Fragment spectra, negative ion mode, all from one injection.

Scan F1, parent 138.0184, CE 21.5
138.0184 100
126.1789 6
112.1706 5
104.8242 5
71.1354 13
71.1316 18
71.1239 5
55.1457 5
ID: Reads as inorganic or metal-containing ion. This scan alone may not settle the call. Confidence 0.78. tR 380 s.

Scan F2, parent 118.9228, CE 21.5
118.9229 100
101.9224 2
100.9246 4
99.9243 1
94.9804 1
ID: Reads as inorganic or metal-containing ion. Confidence 0.80. tR 383 s.

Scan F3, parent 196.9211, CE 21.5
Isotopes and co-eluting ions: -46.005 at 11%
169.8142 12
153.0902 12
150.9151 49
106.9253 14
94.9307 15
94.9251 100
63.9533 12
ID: Reads as inorganic or metal-containing ion. This scan alone may not settle the call. Confidence 0.78. tR 382 s.

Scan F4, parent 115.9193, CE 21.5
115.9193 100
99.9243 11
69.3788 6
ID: Reads as inorganic or metal-containing ion. This scan alone may not settle the call. Confidence 0.78. tR 379 s.

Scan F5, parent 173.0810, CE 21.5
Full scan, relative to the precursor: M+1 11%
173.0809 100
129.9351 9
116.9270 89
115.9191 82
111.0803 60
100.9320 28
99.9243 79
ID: Reads as inorganic or metal-containing ion. Confidence 0.80. tR 376 s.

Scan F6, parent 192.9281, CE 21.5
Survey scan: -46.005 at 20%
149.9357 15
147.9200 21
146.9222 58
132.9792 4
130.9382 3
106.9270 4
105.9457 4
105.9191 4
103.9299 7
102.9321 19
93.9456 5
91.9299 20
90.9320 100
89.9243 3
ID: Reads as inorganic or metal-containing ion. Confidence 0.80. tR 375 s.

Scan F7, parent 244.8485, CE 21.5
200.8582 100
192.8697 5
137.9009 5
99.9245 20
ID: Reads as inorganic or metal-containing ion. Confidence 0.65. tR 377 s.

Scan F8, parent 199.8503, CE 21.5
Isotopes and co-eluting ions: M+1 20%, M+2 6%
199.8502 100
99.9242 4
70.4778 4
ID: Reads as inorganic or metal-containing ion. This scan alone may not settle the call. Confidence 0.78. tR 383 s.

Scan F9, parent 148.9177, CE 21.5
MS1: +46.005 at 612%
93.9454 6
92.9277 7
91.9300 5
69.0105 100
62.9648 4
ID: Reads as inorganic or metal-containing ion. This scan alone may not settle the call. Confidence 0.78. tR 382 s.

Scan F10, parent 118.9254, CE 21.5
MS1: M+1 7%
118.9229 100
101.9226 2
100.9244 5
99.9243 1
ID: Reads as inorganic or metal-containing ion. Confidence 0.80. tR 378 s.

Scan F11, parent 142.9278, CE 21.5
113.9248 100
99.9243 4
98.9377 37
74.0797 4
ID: Reads as inorganic or metal-containing ion. Confidence 0.80. tR 376 s.

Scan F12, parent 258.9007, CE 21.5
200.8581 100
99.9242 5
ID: Reads as inorganic or metal-containing ion. This scan alone may not settle the call. Confidence 0.78. tR 376 s.

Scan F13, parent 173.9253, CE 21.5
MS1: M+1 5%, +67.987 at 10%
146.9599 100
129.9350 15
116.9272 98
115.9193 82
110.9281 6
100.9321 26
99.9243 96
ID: Reads as inorganic or metal-containing ion. Confidence 0.80. tR 377 s.

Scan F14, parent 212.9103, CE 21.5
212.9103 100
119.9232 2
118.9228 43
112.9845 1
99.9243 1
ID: Reads as inorganic or metal-containing ion. Confidence 0.80. tR 376 s.

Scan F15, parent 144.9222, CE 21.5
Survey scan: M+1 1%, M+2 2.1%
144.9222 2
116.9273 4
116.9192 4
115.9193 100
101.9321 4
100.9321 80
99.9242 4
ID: Reads as inorganic or metal-containing ion. Confidence 0.80. tR 379 s.

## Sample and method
Organism or sample type: Solanum lycopersicum
MS platform: Thermo Q Exactive Plus Orbitrap
Extract: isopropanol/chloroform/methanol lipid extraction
Strain: Moneymaker
Treatment: control (no waterlogging)
Method: C30 reversed phase, negative mode
Material: roots
Sample: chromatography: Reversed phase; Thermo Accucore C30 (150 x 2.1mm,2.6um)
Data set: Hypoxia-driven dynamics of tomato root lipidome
